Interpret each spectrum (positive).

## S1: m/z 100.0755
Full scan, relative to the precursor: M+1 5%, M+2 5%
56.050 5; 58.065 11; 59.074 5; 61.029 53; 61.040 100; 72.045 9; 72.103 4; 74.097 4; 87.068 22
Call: The ion is C5H10NO+. Some main peaks are unassigned, so the spectrum may be mixed. tR 18.3 min. Energy setting: 53.

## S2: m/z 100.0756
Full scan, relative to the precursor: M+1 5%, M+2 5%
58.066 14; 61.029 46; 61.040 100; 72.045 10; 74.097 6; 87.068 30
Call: The ion is C5H10NO+. Some main peaks are unassigned, so the spectrum may be mixed. tR 18.4 min. Energy setting: 53.

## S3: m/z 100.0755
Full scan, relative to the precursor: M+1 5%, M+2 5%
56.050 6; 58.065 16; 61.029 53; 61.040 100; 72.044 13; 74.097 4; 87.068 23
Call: The ion is C5H10NO+. Some main peaks are unassigned, so the spectrum may be mixed. tR 18.5 min. Energy setting: 53.

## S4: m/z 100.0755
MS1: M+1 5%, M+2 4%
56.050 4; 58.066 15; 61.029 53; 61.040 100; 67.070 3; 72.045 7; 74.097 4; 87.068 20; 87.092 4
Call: The ion is C5H10NO+. Some main peaks are unassigned, so the spectrum may be mixed. tR 18.8 min. Energy setting: 53.

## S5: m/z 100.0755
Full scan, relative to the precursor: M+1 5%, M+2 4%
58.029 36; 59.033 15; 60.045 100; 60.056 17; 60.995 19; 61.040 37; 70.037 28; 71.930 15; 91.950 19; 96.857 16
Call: The ion is C5H10NO+. tR 18.8 min. Energy setting: 53.

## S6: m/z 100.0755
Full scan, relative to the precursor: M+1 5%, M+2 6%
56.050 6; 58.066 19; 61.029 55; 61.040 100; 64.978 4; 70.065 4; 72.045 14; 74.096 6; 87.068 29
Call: The ion is C5H10NO+. Some main peaks are unassigned, so the spectrum may be mixed. tR 18.9 min. Energy setting: 53.

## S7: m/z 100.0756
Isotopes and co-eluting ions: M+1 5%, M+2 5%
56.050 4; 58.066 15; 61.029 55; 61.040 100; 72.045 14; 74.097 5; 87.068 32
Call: The ion is C5H10NO+. May be an in-source fragment. Some main peaks are unassigned, so the spectrum may be mixed. tR 19.1 min. Energy setting: 53.

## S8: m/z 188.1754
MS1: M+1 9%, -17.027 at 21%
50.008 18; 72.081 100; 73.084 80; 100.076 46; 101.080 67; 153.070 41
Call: C9H22N3O+; most likely C9H21N3O as [M+H]+. No structure assigned. Some main peaks are unassigned, so the spectrum may be mixed. tR 19.2 min. Energy setting: 53.

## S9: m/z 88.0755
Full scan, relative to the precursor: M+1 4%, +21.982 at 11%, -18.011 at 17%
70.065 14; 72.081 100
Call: C4H10NO+; most likely C4H9NO as [M+H]+. No structure assigned. tR 19.4 min. Energy setting: 53.

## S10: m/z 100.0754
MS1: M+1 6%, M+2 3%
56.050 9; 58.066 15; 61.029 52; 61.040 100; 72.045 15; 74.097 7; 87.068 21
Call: The ion is C5H10NO+. Some main peaks are unassigned, so the spectrum may be mixed. tR 19.5 min. Energy setting: 53.

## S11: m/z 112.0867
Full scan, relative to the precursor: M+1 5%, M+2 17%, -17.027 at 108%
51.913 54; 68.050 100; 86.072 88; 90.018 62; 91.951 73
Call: The ion is C5H10N3+. May be an in-source fragment. Some main peaks are unassigned, so the spectrum may be mixed. tR 19.5 min. Energy setting: 53.

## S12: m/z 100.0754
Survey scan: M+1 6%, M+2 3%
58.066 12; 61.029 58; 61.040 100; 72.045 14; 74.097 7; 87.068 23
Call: The ion is C5H10NO+. Some main peaks are unassigned, so the spectrum may be mixed. tR 19.5 min. Energy setting: 53.

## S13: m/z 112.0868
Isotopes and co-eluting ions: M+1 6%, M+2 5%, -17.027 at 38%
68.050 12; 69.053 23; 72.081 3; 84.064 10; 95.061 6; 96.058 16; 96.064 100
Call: The ion is C5H10N3+. Some main peaks are unassigned, so the spectrum may be mixed. tR 19.6 min. Energy setting: 53.

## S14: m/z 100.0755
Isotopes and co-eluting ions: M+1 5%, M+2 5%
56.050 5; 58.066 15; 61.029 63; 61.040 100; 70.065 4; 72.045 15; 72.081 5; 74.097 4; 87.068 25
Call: The ion is C5H10NO+. Some main peaks are unassigned, so the spectrum may be mixed. tR 19.6 min. Energy setting: 53.

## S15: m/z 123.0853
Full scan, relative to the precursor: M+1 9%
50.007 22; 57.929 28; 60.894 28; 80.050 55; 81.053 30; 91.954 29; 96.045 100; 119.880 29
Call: Unknown. tR 19.6 min. Energy setting: 53.

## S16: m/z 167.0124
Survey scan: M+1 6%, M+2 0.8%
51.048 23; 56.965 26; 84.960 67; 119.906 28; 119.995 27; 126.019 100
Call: Likely inorganic or metal-containing ion. This scan alone may not settle the call. Estimated probability 0.78. tR 19.7 min. Energy setting: 53.

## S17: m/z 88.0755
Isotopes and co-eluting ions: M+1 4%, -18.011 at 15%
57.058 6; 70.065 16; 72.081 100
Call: C4H10NO+; most likely C4H9NO as [M+H]+. No structure assigned. tR 19.7 min. Energy setting: 53.

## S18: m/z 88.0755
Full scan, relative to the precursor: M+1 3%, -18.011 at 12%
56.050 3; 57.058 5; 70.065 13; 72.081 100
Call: C4H10NO+; most likely C4H9NO as [M+H]+. No structure assigned. tR 19.8 min. Energy setting: 53.

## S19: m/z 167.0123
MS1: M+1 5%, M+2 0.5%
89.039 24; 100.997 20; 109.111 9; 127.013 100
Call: Likely inorganic or metal-containing ion. This scan alone may not settle the call. Estimated probability 0.78. tR 19.9 min. Energy setting: 53.

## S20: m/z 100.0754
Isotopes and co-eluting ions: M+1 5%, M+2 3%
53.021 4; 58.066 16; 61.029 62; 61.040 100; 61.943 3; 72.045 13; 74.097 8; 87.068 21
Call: The ion is C5H10NO+. This scan alone may not settle the call. Some main peaks are unassigned, so the spectrum may be mixed. tR 19.9 min. Energy setting: 53.

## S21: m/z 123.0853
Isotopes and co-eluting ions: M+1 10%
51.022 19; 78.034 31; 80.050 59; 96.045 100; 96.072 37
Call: No confident match or formula. tR 20.0 min. Energy setting: 53.

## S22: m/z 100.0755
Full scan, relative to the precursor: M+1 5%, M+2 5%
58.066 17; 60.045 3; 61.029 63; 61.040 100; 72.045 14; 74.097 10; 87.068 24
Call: The ion is C5H10NO+. Some main peaks are unassigned, so the spectrum may be mixed. tR 20.0 min. Energy setting: 53.

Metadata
Organism: Rattus norvegicus
MS platform: Thermo Q Exactive Orbitrap
Health: control (group housed)
Dose: 15 mg/kg/day
Treatment: fluoxetine
Time: 3 weeks treatment
Material: serum
Sample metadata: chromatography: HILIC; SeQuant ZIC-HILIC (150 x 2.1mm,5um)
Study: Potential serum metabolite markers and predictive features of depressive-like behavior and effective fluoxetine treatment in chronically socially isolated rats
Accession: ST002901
